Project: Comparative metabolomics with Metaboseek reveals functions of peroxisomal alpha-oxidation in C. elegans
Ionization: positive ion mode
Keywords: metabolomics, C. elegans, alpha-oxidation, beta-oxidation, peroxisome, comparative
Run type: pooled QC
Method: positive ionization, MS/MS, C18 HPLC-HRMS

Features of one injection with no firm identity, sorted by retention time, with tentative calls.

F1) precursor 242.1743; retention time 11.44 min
big peaks (over 20%): 74.0239 [C2H4NO2+]	95.0855 [C7H11+]	130.0861 [C6H12NO2+]
mid-size peaks (5 to 20%): 62.0605 [C2H8NO+]	84.0809 [C5H10N+]	104.8924	113.0599 [C6H9O2+]	113.0957 [C7H13O+]	123.9561	179.1149	179.1420 [C12H19O+ (CH5NO2 lost)]	179.1500	184.1132	187.1532	196.7667	225.8392
Result: Ion C13H24NO3+, likely [M+H]+ of C13H23NO3; structure open. Likely class: Carboxylic acids and derivatives. (p = 0.83)

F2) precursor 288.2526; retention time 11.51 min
big peaks (over 20%): 62.0605 [C2H8NO+]	270.2422 [C16H32NO2+ (H2O lost)]
mid-size peaks (5 to 20%): 85.8640	107.8894	123.9959	135.0850	179.1045	179.1174	179.1320	179.1411	179.1498	179.8481	233.8130	265.7884	285.1647
Result: Ion C16H34NO3+, likely [M+H]+ of C16H33NO3; structure open. (p = 0.89).
Chance of each structure for C16H33NO3 [M+H]+: 3-hydroxy-N-(2-hydroxyethyl)tetradecanamide, CCCCCCCCCCCC(O)CC(=O)NCCO (in silico): 0.13 | other: 0.87

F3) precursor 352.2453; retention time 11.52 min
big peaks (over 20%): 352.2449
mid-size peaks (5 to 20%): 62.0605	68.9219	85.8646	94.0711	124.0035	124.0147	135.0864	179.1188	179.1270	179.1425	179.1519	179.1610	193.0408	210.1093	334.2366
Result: Ion formula C18H35NNaO4+; adduct and structure open. Another ion of the same compound would help confirm this.

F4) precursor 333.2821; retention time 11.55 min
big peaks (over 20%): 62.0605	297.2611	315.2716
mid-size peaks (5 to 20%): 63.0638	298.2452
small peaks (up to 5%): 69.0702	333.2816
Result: Ion C18H38NO4+, likely [M+H]+ of C18H37NO4; structure open. Likely class: Organonitrogen compounds. The selected precursor is its M+1 isotope peak. (p = 0.91)

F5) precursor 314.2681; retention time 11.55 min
big peaks (over 20%): 62.0605 [C2H8NO+]	296.2578 [C18H34NO2+ (H2O lost)]	314.2682 [C18H36NO3+ (precursor)]
mid-size peaks (5 to 20%): 297.2417 [C18H33O3+ (NH3 lost)]
small peaks (up to 5%): 57.0704 [C4H9+]	69.0703 [C5H9+]
Result: Ion C18H36NO3+, likely [M+H]+ of C18H35NO3; structure open. (p = 0.93)

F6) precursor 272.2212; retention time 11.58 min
big peaks (over 20%): 62.0605 [C2H8NO+]	272.2213 [C15H30NO3+ (precursor)]
mid-size peaks (5 to 20%): 81.0701 [C6H9+]	83.0858 [C6H11+]	95.0855 [C7H11+]	109.1010 [C8H13+]	165.1635 [C12H21+]	175.1479 [C13H19+ (C2H11NO3 lost)]	193.1586 [C13H21O+ (C2H9NO2 lost)]	254.2109 [C15H28NO2+ (H2O lost)]
small peaks (up to 5%): 67.0547	69.0703	137.0959	255.1950
Result: Ion C15H30NO3+, likely [M+H]+ of C15H29NO3; structure open. (p = 0.84).
Chance of each structure for C15H29NO3 [M+H]+: CC(=O)CCCCCCCCCCC(=O)NCCO (in silico): 0.14 | other: 0.86

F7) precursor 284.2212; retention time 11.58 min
big peaks (over 20%): 57.0704 [C4H9+]	62.0605 [C2H8NO+]	170.1172 [C9H16NO2+]	266.2112 [C16H28NO2+ (H2O lost)]	284.2215 [C16H30NO3+ (precursor)]
mid-size peaks (5 to 20%): 94.0747	97.0647 [C6H9O+]	109.1011 [C8H13+]	127.1114 [C8H15O+]	140.1066 [C8H14NO+]	158.1175 [C8H16NO2+]	179.1184	179.1315	179.1557	179.1644	224.9052	242.2115 [C14H28NO2+ (C2H2O lost)]	267.1949 [C16H27O3+ (NH3 lost)]
Result: Ion C16H30NO3+, likely [M+H]+ of C16H29NO3; structure open. (p = 0.88).
Chance of each structure for C16H31NO4 [M+H-H2O]+: O=C(O)CCCCCCCCCCCCC(=O)NCCO (in silico): 0.19 | other: 0.81

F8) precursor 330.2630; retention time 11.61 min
big peaks (over 20%): 62.0605 [C2H8NO+]	294.2420 [C18H32NO2+ (2 H2O lost)]	312.2525 [C18H34NO3+ (H2O lost)]
mid-size peaks (5 to 20%): 67.0547 [C5H7+]	81.0701 [C6H9+]	86.0601 [C4H8NO+]	88.0396 [C3H6NO2+]	95.0856 [C7H11+]	109.1010 [C8H13+]	121.1009 [C9H13+]	135.1163 [C10H15+]	191.1786	215.1792 [C16H23+]	233.1888 [C16H25O+ (C2H11NO3 lost)]	304.0445	330.2625 [C18H36NO4+ (precursor)]
small peaks (up to 5%): 179.1221	225.8760
Result: Tentatively the lipid NAE 16:1;O2 (C18H35NO4, [M+H]+). (p = 0.56)
